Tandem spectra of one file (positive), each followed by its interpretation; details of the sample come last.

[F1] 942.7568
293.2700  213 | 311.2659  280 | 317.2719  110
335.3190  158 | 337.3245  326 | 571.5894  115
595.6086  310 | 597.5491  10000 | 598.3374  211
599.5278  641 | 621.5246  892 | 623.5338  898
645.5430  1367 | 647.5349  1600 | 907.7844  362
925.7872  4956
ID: Tentative composition C61H100NO6+. This scan alone may not settle the call. (p = 0.79). RT = 26.1 min.
Peak formulas, by exact mass: 621.5246 = C42H69O3+; 599.5278 = C36H71O6+

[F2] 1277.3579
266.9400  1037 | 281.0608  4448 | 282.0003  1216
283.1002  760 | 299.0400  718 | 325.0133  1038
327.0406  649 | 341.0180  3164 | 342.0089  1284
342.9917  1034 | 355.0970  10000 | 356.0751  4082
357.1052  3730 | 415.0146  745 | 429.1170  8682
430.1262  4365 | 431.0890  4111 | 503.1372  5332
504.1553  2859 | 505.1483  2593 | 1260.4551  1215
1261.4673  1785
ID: Reads as siloxane background ion. This scan alone may not settle the call. (p = 0.93). RT = 26.1 min

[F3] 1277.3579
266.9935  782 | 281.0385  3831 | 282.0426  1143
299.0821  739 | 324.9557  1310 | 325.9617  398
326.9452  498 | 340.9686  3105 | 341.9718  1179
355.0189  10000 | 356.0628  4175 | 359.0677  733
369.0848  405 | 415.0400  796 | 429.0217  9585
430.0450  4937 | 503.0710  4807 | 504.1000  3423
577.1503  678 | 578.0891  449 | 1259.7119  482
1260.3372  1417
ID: Reads as siloxane background ion. This scan alone may not settle the call. (p = 0.93). RT = 26.1 min

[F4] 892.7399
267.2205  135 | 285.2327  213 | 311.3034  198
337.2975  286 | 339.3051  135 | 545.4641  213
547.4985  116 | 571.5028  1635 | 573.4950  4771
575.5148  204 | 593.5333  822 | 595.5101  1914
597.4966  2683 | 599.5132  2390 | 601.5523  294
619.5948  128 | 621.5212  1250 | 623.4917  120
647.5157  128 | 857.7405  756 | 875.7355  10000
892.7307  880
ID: Tentative composition C57H98NO6+. (p = 0.68). RT = 26.2 min.
Peak formulas, by exact mass: 892.7307 = precursor; 875.7355 = C57H97NO5+•; 595.5101 = C40H67O3+; 593.5333 = C41H69O2+

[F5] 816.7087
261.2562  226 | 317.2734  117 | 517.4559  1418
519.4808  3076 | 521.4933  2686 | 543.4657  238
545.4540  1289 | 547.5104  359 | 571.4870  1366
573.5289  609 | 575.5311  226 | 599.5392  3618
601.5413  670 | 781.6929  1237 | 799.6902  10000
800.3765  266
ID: The ion is C51H94NO6+. RT = 26.2 min

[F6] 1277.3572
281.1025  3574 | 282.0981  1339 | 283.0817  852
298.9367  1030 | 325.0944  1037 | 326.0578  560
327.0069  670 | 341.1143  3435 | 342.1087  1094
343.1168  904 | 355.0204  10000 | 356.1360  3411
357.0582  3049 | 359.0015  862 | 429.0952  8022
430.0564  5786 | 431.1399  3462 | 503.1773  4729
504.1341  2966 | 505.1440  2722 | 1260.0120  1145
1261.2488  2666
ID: Reads as siloxane background ion. This scan alone may not settle the call. (p = 0.93). RT = 26.3 min

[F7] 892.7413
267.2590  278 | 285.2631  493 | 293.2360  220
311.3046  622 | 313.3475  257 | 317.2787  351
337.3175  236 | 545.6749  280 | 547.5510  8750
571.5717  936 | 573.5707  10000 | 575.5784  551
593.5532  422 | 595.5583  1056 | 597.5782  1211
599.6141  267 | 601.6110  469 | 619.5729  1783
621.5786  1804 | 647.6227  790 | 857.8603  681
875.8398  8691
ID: The ion is C57H98NO6+. This scan alone may not settle the call. RT = 26.3 min

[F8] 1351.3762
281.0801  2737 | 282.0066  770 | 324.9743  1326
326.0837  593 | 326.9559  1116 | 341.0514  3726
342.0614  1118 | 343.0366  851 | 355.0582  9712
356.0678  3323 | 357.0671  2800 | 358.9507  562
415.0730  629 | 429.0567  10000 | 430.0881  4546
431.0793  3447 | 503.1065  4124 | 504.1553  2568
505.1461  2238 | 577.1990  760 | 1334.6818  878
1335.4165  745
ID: Reads as siloxane background ion. This scan alone may not settle the call. (p = 0.93). RT = 26.4 min

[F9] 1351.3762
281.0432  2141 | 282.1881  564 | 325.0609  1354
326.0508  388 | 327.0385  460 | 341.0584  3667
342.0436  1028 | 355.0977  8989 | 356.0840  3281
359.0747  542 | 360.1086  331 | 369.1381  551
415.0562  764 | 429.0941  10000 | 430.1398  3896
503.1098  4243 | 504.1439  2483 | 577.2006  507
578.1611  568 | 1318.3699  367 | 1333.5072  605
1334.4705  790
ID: Reads as siloxane background ion. This scan alone may not settle the call. (p = 0.93). RT = 26.4 min

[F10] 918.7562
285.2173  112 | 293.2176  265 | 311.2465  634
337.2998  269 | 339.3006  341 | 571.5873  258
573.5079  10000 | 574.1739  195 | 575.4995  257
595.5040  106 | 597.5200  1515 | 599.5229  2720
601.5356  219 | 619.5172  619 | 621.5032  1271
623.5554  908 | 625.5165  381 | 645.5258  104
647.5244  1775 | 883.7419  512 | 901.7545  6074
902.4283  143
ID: Tentative composition C59H100NO6+. (p = 0.72). RT = 26.5 min.
Peak formulas, by exact mass: 901.7545 = C59H99NO5+•; 647.5244 = C40H71O6+; 623.5554 = C46H71+; 573.5079 = C34H69O6+

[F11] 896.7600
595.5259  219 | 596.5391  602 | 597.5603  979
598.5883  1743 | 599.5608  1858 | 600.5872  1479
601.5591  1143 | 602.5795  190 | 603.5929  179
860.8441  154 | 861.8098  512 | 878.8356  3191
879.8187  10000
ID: Tentative composition C57H100NO6+. What was isolated is the M+2 isotope of that ion. RT = 26.5 min

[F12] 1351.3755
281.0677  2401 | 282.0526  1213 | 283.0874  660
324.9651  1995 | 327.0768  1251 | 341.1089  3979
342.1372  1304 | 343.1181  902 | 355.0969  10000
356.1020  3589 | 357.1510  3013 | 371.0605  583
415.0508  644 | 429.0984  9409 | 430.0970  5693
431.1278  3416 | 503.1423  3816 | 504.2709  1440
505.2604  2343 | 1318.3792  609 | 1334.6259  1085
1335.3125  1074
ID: Reads as siloxane background ion. This scan alone may not settle the call. (p = 0.93). RT = 26.5 min

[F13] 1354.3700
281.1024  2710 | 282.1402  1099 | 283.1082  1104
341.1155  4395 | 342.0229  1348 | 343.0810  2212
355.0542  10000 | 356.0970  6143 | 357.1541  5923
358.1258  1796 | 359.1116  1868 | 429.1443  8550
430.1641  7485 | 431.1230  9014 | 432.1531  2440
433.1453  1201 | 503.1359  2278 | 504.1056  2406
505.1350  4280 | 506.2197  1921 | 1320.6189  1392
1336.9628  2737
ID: Reads as siloxane background ion. This scan alone may not settle the call. (p = 0.93). RT = 26.5 min

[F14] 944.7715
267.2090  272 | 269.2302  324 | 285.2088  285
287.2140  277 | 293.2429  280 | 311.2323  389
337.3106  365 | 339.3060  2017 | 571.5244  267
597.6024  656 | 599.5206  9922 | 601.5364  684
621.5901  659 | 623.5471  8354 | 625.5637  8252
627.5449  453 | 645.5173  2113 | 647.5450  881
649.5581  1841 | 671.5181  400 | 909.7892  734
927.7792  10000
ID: Tentative composition C61H102NO6+. Likely class: Glycerolipids. (p = 0.87). RT = 26.6 min.
Peak formulas, by exact mass: 649.5581 = C44H73O3+; 601.5364 = C43H69O+; 599.5206 = C43H67O+; 339.3060 = C25H39+

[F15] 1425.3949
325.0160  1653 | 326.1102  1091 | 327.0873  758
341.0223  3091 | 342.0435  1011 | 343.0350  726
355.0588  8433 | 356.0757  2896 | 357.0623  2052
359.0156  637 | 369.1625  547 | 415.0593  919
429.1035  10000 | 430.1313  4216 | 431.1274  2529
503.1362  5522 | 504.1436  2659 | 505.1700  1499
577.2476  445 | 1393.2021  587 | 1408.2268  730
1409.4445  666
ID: Reads as siloxane background ion. This scan alone may not settle the call. (p = 0.93). RT = 26.7 min

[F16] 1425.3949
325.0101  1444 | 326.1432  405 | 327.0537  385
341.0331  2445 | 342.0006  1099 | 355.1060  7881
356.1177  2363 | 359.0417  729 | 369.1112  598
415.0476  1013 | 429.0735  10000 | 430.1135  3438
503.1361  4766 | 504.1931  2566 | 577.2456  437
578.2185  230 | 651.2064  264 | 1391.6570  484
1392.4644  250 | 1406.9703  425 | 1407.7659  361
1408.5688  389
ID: Reads as siloxane background ion. This scan alone may not settle the call. (p = 0.93). RT = 26.7 min

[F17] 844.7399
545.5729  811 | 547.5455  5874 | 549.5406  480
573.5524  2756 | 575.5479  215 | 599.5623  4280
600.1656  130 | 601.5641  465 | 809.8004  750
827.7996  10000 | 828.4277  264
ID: Tentative composition C53H98NO6+. RT = 26.7 min

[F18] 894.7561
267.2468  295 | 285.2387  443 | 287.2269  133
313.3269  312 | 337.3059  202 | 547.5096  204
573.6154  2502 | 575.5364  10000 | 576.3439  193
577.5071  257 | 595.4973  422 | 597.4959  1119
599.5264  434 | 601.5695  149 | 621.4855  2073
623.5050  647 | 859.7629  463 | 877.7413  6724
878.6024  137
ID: The ion is C57H100NO6+. RT = 26.8 min

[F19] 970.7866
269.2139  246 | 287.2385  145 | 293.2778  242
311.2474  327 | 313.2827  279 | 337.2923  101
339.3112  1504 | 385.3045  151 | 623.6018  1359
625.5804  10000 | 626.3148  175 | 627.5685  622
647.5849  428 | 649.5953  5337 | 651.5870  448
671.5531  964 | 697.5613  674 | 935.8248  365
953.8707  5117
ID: Tentative composition C63H104NO6+. This scan alone may not settle the call. (p = 0.81). RT = 26.8 min.
Peak formulas, by exact mass: 651.5870 = C48H75+; 649.5953 = C45H77O2+; 623.6018 = C43H77NO+•

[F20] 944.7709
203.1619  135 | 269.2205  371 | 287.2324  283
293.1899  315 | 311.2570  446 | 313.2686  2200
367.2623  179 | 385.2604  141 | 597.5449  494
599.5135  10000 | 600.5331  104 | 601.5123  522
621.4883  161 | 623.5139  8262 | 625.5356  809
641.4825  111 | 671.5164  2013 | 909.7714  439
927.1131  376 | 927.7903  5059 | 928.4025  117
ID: Tentative composition C61H102NO6+. (p = 0.61). RT = 26.8 min.
Peak formulas, by exact mass: 671.5164 = C41H69NO6+•; 625.5356 = C45H69O+; 623.5139 = C37H69NO6+•; 597.5449 = C37H73O5+

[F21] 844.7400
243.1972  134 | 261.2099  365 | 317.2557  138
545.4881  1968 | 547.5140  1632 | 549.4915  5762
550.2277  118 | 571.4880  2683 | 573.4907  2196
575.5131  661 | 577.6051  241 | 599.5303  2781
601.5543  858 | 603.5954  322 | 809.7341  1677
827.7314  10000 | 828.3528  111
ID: The ion is C53H98NO6+. RT = 26.9 min

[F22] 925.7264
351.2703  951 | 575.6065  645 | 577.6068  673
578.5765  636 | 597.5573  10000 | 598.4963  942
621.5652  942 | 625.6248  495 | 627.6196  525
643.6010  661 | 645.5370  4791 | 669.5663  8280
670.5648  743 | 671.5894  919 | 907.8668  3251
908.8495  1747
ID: C59H98NaO6+; most likely C59H98O6 as [M+Na]+. No structure assigned. Likely class: Glycerolipids. This scan alone may not settle the call. (p = 0.91). RT = 27.0 min.
Peak formulas, by exact mass: 643.6010 = C41H80NaO3+; 625.6248 = C42H82NaO+; 597.5573 = C39H74NaO2+; 351.2703 = C25H35O+

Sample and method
Organism: Homo sapiens
Mass spectrometer: LTQ Velos ETD
Study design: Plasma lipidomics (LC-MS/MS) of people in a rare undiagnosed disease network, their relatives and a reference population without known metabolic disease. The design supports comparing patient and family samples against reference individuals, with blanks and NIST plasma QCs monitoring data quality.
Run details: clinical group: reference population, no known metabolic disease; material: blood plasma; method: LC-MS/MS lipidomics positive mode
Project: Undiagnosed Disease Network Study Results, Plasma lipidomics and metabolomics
